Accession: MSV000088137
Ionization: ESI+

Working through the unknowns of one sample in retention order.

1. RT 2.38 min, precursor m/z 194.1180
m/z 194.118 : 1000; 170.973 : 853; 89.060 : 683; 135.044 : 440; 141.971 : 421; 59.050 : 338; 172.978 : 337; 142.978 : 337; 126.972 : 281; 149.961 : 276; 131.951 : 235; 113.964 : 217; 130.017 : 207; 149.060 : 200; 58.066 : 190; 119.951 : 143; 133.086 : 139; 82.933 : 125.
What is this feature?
Best ion formula, uncertain: C11H16NO2+. A better scan would help confirm this. Some main peaks are unassigned, so the spectrum may be mixed.

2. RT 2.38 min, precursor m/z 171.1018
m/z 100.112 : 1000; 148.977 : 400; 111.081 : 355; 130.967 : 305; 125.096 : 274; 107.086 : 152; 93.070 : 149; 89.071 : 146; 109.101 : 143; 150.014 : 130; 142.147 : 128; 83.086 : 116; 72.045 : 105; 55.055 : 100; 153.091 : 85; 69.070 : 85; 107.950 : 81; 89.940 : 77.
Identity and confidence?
C9H15O3+; most likely C9H14O3 as [M+H]+. No structure assigned. Some main peaks are unassigned, so the spectrum may be mixed.

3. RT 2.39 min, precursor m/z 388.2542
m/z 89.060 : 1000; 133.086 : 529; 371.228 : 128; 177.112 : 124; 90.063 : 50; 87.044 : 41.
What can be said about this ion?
[M+NH4]+ of C16H34O9, probably Octaethylene glycol, OCCOCCOCCOCCOCCOCCOCCOCCO. (p = 0.90).
Annotated peaks: 87.044 = C4H7O2+; 89.060 = C4H9O2+ (*CCOCCO); 133.086 = C6H13O3+ (*CCOCCOCCO); 177.112 = C8H17O4+ (*CCOCCOCCOCCO); 371.228 = C16H35O9+ loss of NH3
Structure candidates for C16H34O9 [M+NH4]+, most likely first: Octaethylene glycol, OCCOCCOCCOCCOCCOCCOCCOCCO: 90%; other: 10%

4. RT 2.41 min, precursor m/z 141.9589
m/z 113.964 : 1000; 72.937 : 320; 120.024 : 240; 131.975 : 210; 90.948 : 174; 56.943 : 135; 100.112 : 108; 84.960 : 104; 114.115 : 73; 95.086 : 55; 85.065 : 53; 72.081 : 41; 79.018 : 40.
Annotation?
Likely inorganic or metal-containing ion. (p = 0.80)

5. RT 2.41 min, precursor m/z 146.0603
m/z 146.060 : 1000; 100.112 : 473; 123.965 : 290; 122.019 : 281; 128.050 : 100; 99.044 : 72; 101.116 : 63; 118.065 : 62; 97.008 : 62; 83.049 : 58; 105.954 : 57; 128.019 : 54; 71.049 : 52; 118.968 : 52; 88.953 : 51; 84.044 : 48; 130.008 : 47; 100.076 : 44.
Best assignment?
Best ion formula, uncertain: C9H8NO+.

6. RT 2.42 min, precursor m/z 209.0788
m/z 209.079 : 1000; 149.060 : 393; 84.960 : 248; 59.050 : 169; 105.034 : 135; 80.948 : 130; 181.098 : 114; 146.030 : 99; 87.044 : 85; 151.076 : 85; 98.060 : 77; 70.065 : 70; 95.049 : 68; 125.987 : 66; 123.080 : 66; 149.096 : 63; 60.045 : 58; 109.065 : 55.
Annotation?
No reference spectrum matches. Formula: undetermined. Fragments with one fitting formula: 123.080 C8H11O+, 109.065 C7H9O+, 98.060 C5H8NO+, 95.049 C6H7O+, 87.044 C4H7O2+, 70.065 C4H8N+, 60.045 C2H6NO+, 59.050 C3H7O+.

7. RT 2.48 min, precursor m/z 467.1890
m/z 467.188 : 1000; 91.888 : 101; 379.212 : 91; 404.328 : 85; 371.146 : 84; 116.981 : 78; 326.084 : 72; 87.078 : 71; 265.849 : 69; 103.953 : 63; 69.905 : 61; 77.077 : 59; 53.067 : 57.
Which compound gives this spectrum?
Composition C21H32NaO10+; not identified further. This ion alone may not settle the call.

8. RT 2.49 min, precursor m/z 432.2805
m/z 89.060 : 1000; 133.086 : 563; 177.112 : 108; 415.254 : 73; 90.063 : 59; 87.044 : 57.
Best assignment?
[M+NH4]+ of C18H38O10, probably Nonaethylene glycol, OCCOCCOCCOCCOCCOCCOCCOCCOCCO. (p = 0.88).
Annotated peaks: 87.044 = C4H7O2+; 89.060 = C4H9O2+ (*CCOCCO); 133.086 = C6H13O3+ (*CCOCCOCCO); 177.112 = C8H17O4+ (*CCOCCOCCOCCO); 415.254 = C18H39O10+ loss of NH3
Structure candidates for C18H38O10 [M+NH4]+, most likely first: Nonaethylene glycol, OCCOCCOCCOCCOCCOCCOCCOCCOCCO: 88%; other: 12%

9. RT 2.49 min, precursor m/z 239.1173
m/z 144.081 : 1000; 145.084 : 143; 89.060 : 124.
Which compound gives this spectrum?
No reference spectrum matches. Tentative formulas, best first: C15H15N2O+ (score 0.13, explains 36%). Fragments with one fitting formula: 144.081 C10H10N+, 89.060 C4H9O2+.

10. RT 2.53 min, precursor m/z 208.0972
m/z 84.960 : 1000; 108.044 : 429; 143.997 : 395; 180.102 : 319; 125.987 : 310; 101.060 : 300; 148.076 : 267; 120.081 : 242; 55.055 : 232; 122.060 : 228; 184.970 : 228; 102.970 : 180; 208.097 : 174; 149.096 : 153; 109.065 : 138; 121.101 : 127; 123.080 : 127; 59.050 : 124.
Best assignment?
Best ion formula, uncertain: C11H14NO3+. (p = 0.53).
Annotated peaks: 55.055 = C4H7+; 59.050 = C3H7O+; 101.060 = C5H9O2+; 108.044 = C6H6NO+; 109.065 = C7H9O+ loss of C4H5NO2; 120.081 = C8H10N+ loss of C3H4O3; 121.101 = C9H13+ loss of C2HNO3; 122.060 = C7H8NO+ loss of C4H6O2; 123.080 = C8H11O+ loss of C3H3NO2; 148.076 = C9H10NO+ loss of C2H4O2; 149.096 = C10H13O+ loss of CHNO2; 180.102 = C10H14NO2+ loss of CO; 208.097 = precursor

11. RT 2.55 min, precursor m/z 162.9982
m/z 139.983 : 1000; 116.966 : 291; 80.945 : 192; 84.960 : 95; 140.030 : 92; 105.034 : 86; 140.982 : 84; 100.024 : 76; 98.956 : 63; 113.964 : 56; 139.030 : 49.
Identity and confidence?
Likely inorganic or metal-containing ion. (p = 0.80)

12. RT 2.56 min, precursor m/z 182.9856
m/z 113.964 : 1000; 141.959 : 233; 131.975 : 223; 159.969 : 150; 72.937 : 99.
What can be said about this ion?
Likely inorganic or metal-containing ion. (p = 0.80)

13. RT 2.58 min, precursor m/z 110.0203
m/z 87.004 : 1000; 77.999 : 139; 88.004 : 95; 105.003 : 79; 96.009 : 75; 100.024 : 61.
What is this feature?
Probably not a sample metabolite as such: magnesium adduct ion, MgC2H4N3O+. (p = 0.91)

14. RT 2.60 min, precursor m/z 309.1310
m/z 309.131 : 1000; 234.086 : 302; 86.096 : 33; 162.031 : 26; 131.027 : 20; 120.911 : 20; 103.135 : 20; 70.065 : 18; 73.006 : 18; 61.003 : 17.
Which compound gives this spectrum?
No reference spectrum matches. Formula: undetermined. Fragments with one fitting formula: 86.096 C5H12N+, 70.065 C4H8N+.

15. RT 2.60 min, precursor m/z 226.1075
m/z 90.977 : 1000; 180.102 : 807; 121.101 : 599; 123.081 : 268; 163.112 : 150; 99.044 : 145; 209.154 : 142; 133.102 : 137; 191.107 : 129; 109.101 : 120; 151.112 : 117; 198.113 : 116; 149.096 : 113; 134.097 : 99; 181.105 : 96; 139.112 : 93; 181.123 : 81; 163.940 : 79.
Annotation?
C11H16NO4+; most likely C11H15NO4 as [M+H]+. No structure assigned. (p = 0.83).
Annotated peaks: 99.044 = C5H7O2+; 109.101 = C8H13+; 121.101 = C9H13+; 123.081 = C8H11O+; 133.102 = C10H13+ loss of CH3NO4; 134.097 = C9H12N+ loss of C2H4O4; 139.112 = C9H15O+ loss of C2HNO3; 149.096 = C10H13O+ loss of CH3NO3; 151.112 = C10H15O+ loss of CHNO3; 180.102 = C10H14NO2+ loss of CH2O2; 198.113 = C10H16NO3+ loss of CO

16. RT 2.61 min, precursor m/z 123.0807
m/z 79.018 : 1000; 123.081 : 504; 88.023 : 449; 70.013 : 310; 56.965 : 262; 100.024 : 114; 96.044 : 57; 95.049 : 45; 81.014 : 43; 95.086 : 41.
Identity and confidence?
C8H11O+; most likely C8H10O as [M+H]+. No structure assigned.

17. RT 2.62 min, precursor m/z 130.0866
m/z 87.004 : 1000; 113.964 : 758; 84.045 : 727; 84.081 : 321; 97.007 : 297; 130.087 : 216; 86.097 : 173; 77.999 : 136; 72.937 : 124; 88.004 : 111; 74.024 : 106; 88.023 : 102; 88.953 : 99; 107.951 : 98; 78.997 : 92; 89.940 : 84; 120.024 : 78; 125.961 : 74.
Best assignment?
C6H12NO2+; most likely C6H11NO2 as [M+H]+. No structure assigned. Some main peaks are unassigned, so the spectrum may be mixed.

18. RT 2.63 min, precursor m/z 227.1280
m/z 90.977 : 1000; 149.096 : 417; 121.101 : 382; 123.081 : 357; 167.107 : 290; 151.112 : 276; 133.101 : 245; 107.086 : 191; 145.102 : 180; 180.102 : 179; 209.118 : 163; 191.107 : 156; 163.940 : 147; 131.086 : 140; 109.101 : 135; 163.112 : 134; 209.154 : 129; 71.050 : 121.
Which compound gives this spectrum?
C12H19O4+; most likely C12H18O4 as [M+H]+. No structure assigned. (p = 0.80).
Annotated peaks: 71.050 = C4H7O+; 107.086 = C8H11+; 109.101 = C8H13+; 121.101 = C9H13+; 123.081 = C8H11O+; 131.086 = C10H11+ loss of C2H8O4; 133.101 = C10H13+ loss of C2H6O4; 145.102 = C11H13+ loss of CH6O4; 149.096 = C10H13O+ loss of C2H6O3; 151.112 = C10H15O+ loss of C2H4O3; 163.112 = C11H15O+ loss of CH2O2 + H2O; 167.107 = C10H15O2+ loss of C2H4O2; 191.107 = C12H15O2+ loss of 2 H2O; 209.118 = C12H17O3+ loss of H2O

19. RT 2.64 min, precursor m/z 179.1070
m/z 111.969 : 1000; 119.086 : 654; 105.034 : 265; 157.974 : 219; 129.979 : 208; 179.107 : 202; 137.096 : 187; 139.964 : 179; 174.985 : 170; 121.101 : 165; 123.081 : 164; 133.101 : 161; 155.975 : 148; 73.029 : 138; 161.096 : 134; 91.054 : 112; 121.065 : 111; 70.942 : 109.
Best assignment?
C11H15O2+; most likely C11H14O2 as [M+H]+. No structure assigned.

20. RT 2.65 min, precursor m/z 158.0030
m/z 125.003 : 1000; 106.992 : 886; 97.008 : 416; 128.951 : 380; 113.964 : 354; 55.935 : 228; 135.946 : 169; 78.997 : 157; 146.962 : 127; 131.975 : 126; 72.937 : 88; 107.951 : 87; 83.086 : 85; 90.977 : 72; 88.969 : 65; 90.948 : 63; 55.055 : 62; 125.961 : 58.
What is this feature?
Probably not a sample metabolite as such: iron adduct ion, FeC5H10O2+. A better scan would help confirm this. (p = 0.95)

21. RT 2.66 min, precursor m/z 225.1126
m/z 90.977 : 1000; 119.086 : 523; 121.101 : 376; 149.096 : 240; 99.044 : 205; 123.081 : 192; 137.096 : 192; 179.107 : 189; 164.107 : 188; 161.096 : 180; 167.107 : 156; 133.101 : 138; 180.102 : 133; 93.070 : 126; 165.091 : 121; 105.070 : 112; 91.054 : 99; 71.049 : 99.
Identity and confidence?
C12H17O4+; most likely C12H16O4 as [M+H]+. No structure assigned. (p = 0.79).
Annotated peaks: 71.049 = C4H7O+; 91.054 = C7H7+; 93.070 = C7H9+; 99.044 = C5H7O2+; 105.070 = C8H9+; 119.086 = C9H11+; 121.101 = C9H13+; 123.081 = C8H11O+; 133.101 = C10H13+ loss of C2H4O4; 137.096 = C9H13O+ loss of C3H4O3; 149.096 = C10H13O+ loss of C2H4O3; 161.096 = C11H13O+ loss of CH2O2 + H2O; 165.091 = C10H13O2+ loss of C2H4O2; 167.107 = C10H15O2+ loss of C2H2O2; 179.107 = C11H15O2+ loss of CH2O2

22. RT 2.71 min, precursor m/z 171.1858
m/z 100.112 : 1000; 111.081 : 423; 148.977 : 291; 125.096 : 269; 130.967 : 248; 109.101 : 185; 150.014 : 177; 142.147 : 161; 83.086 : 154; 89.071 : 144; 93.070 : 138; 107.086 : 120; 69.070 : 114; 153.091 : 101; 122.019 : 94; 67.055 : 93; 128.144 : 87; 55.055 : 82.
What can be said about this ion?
C10H23N2+; most likely C10H22N2 as [M+H]+. No structure assigned. Some main peaks are unassigned, so the spectrum may be mixed.

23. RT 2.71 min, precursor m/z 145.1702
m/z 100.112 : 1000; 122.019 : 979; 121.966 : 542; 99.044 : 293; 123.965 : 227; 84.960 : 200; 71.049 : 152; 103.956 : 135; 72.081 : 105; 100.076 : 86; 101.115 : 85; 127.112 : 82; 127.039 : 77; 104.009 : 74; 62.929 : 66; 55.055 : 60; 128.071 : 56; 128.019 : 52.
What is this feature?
C8H21N2+; most likely C8H20N2 as [M+H]+. No structure assigned. Some main peaks are unassigned, so the spectrum may be mixed.

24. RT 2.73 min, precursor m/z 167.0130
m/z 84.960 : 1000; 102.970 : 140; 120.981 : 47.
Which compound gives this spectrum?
Likely inorganic or metal-containing ion. (p = 0.80)

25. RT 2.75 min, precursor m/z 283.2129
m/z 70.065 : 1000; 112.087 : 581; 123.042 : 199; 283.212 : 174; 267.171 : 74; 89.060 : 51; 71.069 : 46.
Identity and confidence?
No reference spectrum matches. Tentative formulas, best first: C14H27N4O2+ (score 0.55, explains 61%). If right, neutral C14H26N4O2, [M+H]+. If C14H27N4O2+: assigned ions: 112.087 C5H10N3+, 70.065 C4H8N+.
